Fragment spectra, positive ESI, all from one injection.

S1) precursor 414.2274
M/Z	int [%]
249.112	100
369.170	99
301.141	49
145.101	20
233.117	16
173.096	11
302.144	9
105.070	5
Losses from the precursor: C2H7N to 369.170. Observed at 77.1 min.

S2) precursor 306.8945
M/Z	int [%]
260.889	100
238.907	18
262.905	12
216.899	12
Reads as inorganic or metal-containing ion. Observed at 77.3 min.

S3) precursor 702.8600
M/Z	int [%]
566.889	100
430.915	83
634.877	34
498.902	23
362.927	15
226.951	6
Probably not a sample metabolite as such: salt cluster ion, C10H10O20Na11+. Observed at 77.8 min.

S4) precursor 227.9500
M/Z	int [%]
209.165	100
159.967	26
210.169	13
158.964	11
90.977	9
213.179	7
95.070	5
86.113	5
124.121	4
Reads as inorganic or metal-containing ion. Observed at 78.7 min.

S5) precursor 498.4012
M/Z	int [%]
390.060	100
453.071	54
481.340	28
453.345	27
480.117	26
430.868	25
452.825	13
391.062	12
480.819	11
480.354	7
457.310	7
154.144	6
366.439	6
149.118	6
Losses from the precursor: C2H7N to 453.345. Observed at 80.2 min.

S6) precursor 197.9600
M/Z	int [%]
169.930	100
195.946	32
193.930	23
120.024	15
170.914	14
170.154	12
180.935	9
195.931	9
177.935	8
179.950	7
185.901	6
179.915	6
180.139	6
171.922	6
Reads as inorganic or metal-containing ion. Observed at 81.4 min.

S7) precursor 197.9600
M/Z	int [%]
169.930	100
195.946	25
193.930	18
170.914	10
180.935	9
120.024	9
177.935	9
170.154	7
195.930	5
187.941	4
Reads as inorganic or metal-containing ion. Observed at 81.9 min.

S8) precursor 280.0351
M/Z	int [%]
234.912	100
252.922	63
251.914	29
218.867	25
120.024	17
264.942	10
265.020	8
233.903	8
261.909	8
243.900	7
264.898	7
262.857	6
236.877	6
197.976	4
Reads as inorganic or metal-containing ion. Observed at 82.1 min.

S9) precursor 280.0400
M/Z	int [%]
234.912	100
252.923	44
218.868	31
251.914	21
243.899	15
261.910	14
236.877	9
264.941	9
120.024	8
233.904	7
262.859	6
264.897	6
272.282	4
Reads as inorganic or metal-containing ion. Observed at 82.7 min.

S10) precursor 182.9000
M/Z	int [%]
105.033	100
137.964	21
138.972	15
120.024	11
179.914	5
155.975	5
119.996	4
Reads as inorganic or metal-containing ion. Observed at 83.0 min.

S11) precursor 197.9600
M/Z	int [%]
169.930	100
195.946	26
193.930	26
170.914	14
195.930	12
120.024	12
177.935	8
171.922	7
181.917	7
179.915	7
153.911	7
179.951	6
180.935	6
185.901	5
Reads as inorganic or metal-containing ion. Observed at 83.1 min.

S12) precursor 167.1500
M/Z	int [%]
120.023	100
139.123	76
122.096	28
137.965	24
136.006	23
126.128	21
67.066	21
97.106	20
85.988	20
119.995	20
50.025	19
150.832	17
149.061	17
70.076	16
No confident match or formula. Observed at 83.6 min.

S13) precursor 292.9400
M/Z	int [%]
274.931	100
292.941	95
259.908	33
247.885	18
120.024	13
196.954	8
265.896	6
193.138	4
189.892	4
Reads as inorganic or metal-containing ion. Observed at 84.2 min.

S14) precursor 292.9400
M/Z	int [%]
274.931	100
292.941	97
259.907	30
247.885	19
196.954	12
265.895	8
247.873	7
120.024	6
Reads as inorganic or metal-containing ion. Observed at 85.4 min.

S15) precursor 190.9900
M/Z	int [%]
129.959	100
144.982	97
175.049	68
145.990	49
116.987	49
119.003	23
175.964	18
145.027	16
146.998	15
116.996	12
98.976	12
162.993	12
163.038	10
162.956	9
Reads as inorganic or metal-containing ion. Observed at 85.4 min.

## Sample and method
Source given for the study: environmental samples
Acquired on: LTQ Orbitrap Velos Pro
Sample metadata: material: stream water; setting: Alex Branch stream; health: hydraulic fracturing impacted; microcosm type: abiotic; treatment: DBNPA biocide; time: day 7
Data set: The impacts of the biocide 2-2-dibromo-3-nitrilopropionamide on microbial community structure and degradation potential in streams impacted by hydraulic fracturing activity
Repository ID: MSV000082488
